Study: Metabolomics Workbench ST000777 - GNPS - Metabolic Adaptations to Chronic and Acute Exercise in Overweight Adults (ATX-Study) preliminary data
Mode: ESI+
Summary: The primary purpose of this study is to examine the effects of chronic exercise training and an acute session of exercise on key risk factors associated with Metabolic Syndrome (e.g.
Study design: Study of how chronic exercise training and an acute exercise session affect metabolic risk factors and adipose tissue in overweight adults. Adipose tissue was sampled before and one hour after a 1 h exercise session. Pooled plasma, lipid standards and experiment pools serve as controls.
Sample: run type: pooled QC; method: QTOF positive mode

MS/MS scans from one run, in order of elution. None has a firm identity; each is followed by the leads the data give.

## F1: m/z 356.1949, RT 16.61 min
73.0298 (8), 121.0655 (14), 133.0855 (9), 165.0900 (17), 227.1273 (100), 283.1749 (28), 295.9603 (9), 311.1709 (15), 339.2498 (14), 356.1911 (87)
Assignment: By mass alone: 121.0655 C8H9O+. Ranked ion formulas (unconfirmed): C20H26N3O3+ 0.09.

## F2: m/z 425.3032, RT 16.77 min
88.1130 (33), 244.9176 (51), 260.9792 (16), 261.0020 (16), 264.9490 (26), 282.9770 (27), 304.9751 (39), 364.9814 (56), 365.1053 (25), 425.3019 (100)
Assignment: By mass alone: 88.1130 C5H14N+.

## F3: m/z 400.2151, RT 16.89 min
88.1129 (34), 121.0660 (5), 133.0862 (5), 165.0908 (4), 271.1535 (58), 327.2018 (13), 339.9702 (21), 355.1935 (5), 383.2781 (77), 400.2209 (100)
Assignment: By mass alone: 133.0862 C6H13O3+, 88.1129 C5H14N+.

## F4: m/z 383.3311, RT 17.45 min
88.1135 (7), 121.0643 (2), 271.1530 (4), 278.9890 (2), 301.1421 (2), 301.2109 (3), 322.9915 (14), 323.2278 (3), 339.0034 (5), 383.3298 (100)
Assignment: Unassigned.

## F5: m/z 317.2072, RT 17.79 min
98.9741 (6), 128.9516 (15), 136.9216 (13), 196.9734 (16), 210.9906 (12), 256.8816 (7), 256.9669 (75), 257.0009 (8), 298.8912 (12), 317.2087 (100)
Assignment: Ion formula probably C18H30NaO3+. This ion alone may not settle the call.

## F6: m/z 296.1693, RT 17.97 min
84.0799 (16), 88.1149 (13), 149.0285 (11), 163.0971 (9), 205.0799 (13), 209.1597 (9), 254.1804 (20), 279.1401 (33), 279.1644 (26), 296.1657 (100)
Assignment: By mass alone: 84.0799 C5H10N+. Often a marker: 84.0799 (lysine or pipecolate immonium); isomers are possible.

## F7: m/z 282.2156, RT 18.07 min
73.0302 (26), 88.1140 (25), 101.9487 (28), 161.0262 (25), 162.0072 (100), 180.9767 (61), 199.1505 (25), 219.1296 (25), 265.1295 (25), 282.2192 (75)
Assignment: No annotation.

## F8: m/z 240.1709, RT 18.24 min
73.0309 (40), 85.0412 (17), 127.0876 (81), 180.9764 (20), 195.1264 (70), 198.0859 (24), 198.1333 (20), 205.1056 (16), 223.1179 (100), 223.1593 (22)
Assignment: No annotation.

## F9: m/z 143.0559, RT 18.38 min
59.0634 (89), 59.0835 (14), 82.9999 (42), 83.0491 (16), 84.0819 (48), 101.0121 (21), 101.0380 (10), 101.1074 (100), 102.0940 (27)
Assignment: No annotation.

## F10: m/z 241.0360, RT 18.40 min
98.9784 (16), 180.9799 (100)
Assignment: Reads as inorganic or metal-containing ion.

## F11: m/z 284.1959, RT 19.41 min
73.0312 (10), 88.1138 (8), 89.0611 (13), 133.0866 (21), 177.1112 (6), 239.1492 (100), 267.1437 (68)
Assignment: Ion formula probably C14H26N3O3+. The call may need more than this one scan. Much of the strong signal is not assigned to this ion.

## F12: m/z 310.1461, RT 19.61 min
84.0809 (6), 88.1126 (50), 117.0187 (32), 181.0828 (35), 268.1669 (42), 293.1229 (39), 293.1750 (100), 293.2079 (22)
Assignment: By mass alone: 88.1126 C5H14N+, 84.0809 C5H10N+.
